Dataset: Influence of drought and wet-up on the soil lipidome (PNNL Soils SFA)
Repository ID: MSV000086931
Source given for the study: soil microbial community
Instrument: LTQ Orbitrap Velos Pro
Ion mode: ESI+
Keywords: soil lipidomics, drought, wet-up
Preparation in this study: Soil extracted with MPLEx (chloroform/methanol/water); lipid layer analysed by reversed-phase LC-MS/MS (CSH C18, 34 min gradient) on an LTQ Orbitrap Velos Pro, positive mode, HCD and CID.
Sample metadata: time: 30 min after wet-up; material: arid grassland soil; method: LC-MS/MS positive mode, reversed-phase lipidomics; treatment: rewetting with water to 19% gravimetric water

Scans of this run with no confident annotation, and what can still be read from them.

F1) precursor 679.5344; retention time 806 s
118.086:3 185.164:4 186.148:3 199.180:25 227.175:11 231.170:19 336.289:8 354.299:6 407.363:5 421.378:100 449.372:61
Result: Tentative formulas, best first: C36H76N2O7P+ (score 0.12, explains 95%). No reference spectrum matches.

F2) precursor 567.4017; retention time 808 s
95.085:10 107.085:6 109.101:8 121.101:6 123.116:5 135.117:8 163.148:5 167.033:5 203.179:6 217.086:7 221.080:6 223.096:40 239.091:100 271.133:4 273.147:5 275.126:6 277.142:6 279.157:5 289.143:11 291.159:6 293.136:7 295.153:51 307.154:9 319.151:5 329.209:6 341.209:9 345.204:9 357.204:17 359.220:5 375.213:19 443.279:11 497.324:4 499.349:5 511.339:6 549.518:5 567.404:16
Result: Tentatively Furoadhyperforin B, CCC(C)C(=O)C12C(=O)C3=C(OC(C(C)(C)O)C3)C(CC=C(C)C)(CC(CC=C(C)C)C1(C)CCC=C(C)C)C2=O or a related isomer (C36H54O5, [M+H]+). Likely class: Prenol lipids. This scan alone may not settle the call.
Assigned peaks: 95.085 C7H11+; 107.085 C8H11+; 109.101 C8H13+; 121.101 C9H13+; 123.116 C9H15+; 135.117 C10H15+; 163.148 C12H19+; 167.033 C8H7O4+; 203.179 C15H23+; 217.086 C13H13O3+; 221.080 C12H13O4+; 223.096 C12H15O4+; 239.091 C12H15O5+; 271.133 C17H19O3+; 273.147 C17H21O3+; 275.126 C16H19O4+; 277.142 C16H21O4+; 279.157 C16H23O4+; 289.143 C17H21O4+; 291.159 C17H23O4+; 295.153 C16H23O5+; 307.154 C17H23O5+; 319.151 C18H23O5+; 329.209 C21H29O3+; 341.209 C22H29O3+; 345.204 C21H29O4+; 357.204 C22H29O4+; 359.220 C22H31O4+; 443.279 C27H39O5+; 497.324 C31H45O5+ (C5H10 lost); 511.339 C32H47O5+ (C4H8 lost); 567.404 C36H55O5+ (precursor)

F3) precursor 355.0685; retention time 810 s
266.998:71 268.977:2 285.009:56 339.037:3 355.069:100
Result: Likely siloxane background ion.

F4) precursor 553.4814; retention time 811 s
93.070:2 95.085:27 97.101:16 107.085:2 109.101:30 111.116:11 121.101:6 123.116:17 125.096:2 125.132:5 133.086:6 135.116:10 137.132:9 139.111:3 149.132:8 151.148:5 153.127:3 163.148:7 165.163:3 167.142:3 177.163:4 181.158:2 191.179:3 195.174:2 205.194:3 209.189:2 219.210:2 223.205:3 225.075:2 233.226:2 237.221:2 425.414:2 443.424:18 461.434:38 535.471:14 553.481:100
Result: Tentative composition C34H65O5+.
Assigned peaks: 93.070 C7H9+; 95.085 C7H11+; 97.101 C7H13+; 107.085 C8H11+; 109.101 C8H13+; 111.116 C8H15+; 121.101 C9H13+; 123.116 C9H15+; 125.096 C8H13O+; 125.132 C9H17+; 135.116 C10H15+; 137.132 C10H17+; 139.111 C9H15O+; 149.132 C11H17+; 151.148 C11H19+; 153.127 C10H17O+; 163.148 C12H19+; 165.163 C12H21+; 167.142 C11H19O+; 177.163 C13H21+; 181.158 C12H21O+; 191.179 C14H23+; 195.174 C13H23O+; 205.194 C15H25+; 209.189 C14H25O+; 219.210 C16H27+; 223.205 C15H27O+; 233.226 C17H29+; 237.221 C16H29O+; 425.414 C31H53+; 443.424 C31H55O+; 461.434 C31H57O2+ (C3H8O3 lost); 535.471 C34H63O4+ (H2O lost); 553.481 C34H65O5+ (precursor)

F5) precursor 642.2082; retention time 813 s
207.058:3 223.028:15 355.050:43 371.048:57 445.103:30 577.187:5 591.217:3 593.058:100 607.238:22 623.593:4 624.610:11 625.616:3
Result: Likely siloxane background ion. This scan alone may not settle the call.

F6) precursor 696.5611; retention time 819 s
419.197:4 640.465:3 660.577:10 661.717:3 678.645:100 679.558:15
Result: Likely inorganic or metal-containing ion.

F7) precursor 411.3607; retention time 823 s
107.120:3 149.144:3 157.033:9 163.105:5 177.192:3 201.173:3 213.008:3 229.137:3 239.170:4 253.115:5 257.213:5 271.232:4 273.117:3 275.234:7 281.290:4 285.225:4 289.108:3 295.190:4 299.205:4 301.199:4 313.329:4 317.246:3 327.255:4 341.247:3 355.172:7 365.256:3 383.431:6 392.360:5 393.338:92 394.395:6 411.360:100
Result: Tentative composition C29H47O+. This scan alone may not settle the call.

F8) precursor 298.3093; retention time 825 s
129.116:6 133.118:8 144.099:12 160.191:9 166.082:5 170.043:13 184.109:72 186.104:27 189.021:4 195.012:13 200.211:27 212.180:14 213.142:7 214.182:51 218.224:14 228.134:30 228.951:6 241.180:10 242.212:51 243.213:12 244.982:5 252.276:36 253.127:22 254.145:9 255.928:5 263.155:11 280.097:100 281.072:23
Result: Tentative composition C19H40NO+.

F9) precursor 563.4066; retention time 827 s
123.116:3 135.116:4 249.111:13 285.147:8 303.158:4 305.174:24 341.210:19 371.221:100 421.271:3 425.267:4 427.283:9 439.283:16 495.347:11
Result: Tentative formulas, best first: C37H55O4+ (score 0.75, explains 100%). Assuming C37H55O4+: fragments: 495.347 C32H47O4+, 439.283 C28H39O4+, 427.283 C27H39O4+, 371.221 C23H31O4+, 341.210 C22H29O3+, 305.174 C18H25O4+, 285.147 C18H21O3+, 249.111 C14H17O4+, 135.116 C10H15+. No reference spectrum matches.

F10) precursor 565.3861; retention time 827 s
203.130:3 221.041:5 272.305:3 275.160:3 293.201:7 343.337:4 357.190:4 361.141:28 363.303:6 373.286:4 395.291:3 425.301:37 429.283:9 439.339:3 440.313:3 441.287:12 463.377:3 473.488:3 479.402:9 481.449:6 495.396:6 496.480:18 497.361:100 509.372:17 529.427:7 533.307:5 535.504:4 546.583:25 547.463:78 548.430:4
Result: The ion is C36H53O5+. This scan alone may not settle the call. Some main peaks are unassigned, so the spectrum may be mixed.

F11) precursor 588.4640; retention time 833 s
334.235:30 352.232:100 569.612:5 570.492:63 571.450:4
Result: The ion is C33H66NO5S+. This scan alone may not settle the call. Some main peaks are unassigned, so the spectrum may be mixed.

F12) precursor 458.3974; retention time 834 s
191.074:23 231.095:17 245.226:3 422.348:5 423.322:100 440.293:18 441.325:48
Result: The ion is C30H52NO2+. This scan alone may not settle the call. Some main peaks are unassigned, so the spectrum may be mixed.

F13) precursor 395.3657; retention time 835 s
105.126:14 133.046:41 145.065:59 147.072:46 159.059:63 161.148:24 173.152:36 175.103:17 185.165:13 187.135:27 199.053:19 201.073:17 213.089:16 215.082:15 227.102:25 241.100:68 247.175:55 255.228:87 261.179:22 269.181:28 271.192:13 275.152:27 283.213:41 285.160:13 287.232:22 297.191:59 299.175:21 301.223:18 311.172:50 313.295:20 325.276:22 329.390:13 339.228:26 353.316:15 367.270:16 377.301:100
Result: Tentative composition C29H47+. This scan alone may not settle the call. Some main peaks are unassigned, so the spectrum may be mixed.

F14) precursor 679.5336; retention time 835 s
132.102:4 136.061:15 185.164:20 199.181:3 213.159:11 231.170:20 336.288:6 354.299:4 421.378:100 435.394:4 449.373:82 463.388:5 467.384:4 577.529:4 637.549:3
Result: Tentative formulas, best first: C38H71N4O6+ (score 0.08, explains 86%). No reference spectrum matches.

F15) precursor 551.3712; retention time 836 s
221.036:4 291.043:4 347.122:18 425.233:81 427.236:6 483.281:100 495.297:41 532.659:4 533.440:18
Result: Tentative composition C35H51O5+. This scan alone may not settle the call. Some main peaks are unassigned, so the spectrum may be mixed.

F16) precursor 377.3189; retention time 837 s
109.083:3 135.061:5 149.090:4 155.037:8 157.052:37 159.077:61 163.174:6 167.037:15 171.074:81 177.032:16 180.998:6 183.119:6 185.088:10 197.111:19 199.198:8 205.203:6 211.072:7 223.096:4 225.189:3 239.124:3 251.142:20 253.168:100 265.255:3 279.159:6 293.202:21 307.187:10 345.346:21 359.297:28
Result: The ion is C28H41+. This scan alone may not settle the call. Some main peaks are unassigned, so the spectrum may be mixed.
